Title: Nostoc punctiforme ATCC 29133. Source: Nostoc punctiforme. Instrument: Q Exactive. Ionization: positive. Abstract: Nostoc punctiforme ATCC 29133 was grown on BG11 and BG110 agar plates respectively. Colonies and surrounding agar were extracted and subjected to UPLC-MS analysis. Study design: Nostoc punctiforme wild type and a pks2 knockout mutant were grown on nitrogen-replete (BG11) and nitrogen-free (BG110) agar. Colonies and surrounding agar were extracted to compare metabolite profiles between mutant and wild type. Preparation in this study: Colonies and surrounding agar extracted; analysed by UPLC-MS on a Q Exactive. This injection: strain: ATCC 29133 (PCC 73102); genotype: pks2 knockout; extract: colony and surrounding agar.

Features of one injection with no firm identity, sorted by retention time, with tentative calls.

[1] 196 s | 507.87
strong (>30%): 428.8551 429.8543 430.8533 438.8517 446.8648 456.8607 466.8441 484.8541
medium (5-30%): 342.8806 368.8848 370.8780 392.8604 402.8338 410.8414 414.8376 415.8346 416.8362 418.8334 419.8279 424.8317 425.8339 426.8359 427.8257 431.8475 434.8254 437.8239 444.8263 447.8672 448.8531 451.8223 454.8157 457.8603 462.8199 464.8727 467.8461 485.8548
Reads as inorganic or metal-containing ion. (p = 0.80)

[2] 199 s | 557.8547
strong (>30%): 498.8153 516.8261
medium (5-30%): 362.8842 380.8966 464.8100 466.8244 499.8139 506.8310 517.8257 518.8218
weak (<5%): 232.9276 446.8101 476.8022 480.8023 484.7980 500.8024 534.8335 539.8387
Reads as inorganic or metal-containing ion. (p = 0.80)

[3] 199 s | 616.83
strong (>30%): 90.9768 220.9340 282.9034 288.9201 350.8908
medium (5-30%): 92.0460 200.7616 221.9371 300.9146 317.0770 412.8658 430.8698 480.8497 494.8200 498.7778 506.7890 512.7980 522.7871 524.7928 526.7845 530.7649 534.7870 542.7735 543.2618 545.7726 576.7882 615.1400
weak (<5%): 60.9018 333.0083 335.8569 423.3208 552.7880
Reads as inorganic or metal-containing ion. (p = 0.80)

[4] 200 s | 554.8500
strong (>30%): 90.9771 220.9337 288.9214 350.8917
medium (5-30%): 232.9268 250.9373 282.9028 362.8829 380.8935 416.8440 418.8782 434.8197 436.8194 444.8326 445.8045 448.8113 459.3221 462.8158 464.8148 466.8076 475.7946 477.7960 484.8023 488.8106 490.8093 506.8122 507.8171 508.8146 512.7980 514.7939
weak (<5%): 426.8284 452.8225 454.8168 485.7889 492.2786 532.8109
Reads as inorganic or metal-containing ion. (p = 0.80)

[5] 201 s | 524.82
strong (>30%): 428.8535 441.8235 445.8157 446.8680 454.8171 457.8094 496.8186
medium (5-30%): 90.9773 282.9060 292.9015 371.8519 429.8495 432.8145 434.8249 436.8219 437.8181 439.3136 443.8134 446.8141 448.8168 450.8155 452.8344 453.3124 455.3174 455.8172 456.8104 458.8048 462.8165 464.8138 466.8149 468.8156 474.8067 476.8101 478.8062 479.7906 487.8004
Reads as inorganic or metal-containing ion. (p = 0.65)

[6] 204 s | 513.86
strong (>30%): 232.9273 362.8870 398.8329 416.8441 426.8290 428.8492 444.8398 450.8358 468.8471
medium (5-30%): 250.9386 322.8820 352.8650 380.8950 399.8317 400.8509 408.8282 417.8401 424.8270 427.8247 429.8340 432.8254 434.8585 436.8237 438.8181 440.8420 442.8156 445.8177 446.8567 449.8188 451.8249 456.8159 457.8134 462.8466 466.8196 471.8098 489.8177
Reads as inorganic or metal-containing ion. (p = 0.80)

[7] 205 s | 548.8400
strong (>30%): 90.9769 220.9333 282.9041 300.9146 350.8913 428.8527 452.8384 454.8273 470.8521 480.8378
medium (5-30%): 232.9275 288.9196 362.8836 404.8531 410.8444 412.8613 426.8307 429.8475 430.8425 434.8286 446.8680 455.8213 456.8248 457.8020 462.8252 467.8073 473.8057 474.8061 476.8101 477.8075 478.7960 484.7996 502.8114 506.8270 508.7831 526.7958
Reads as inorganic or metal-containing ion. (p = 0.80)

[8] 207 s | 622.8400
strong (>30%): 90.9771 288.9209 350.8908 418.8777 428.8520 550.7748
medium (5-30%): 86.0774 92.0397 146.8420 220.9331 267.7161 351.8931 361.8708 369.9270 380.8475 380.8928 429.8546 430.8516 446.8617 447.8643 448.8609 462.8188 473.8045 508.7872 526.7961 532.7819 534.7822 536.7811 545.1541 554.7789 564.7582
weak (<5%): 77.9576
Reads as inorganic or metal-containing ion. (p = 0.80)

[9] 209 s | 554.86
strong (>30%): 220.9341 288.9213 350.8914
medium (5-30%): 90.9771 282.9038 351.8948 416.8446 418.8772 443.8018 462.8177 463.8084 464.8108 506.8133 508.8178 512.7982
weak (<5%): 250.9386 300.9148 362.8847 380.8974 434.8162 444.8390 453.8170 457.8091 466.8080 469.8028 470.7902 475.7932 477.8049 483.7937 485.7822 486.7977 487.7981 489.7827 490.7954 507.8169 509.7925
Reads as inorganic or metal-containing ion. (p = 0.80)

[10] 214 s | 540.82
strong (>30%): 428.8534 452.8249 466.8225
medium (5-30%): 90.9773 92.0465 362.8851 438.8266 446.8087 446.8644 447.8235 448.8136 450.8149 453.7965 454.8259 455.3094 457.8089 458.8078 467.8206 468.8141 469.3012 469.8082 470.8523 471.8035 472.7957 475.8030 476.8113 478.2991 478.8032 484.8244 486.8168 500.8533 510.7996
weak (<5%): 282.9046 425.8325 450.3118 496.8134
Reads as inorganic or metal-containing ion. (p = 0.80)

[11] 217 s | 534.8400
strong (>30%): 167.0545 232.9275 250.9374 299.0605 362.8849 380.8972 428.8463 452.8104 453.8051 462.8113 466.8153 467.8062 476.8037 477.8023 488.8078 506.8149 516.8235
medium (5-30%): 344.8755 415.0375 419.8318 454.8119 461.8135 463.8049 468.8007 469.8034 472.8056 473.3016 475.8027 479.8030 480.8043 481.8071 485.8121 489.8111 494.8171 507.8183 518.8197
Reads as inorganic or metal-containing ion. (p = 0.80)

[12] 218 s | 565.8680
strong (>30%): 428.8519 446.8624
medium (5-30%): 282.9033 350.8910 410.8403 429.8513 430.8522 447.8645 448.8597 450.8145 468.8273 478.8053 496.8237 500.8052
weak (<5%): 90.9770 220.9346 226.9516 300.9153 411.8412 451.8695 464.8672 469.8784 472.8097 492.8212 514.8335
Reads as inorganic or metal-containing ion. (p = 0.80)

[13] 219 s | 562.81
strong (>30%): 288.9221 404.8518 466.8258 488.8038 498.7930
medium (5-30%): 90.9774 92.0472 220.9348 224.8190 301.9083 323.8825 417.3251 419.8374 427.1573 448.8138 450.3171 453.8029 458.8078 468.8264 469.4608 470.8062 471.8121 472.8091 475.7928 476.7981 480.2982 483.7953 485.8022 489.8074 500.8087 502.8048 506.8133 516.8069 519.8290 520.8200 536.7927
Reads as inorganic or metal-containing ion. (p = 0.65)

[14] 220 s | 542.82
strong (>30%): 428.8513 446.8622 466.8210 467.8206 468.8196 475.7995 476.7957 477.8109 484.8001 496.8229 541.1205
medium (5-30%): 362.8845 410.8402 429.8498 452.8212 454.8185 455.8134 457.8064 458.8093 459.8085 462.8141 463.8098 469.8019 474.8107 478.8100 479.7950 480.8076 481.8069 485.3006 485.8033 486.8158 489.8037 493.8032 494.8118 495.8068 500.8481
Reads as inorganic or metal-containing ion. (p = 0.80)

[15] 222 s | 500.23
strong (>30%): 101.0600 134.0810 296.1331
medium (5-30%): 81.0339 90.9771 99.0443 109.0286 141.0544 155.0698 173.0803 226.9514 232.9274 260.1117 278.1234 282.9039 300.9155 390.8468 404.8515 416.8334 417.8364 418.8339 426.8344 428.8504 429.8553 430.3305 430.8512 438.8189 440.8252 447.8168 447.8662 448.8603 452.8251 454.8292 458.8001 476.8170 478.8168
Small ions: 134.0810 C5H12NO3+, 109.0286 C6H5O2+, 101.0600 C5H9O2+, 99.0443 C5H7O2+, 81.0339 C5H5O+. No confident formula. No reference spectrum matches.
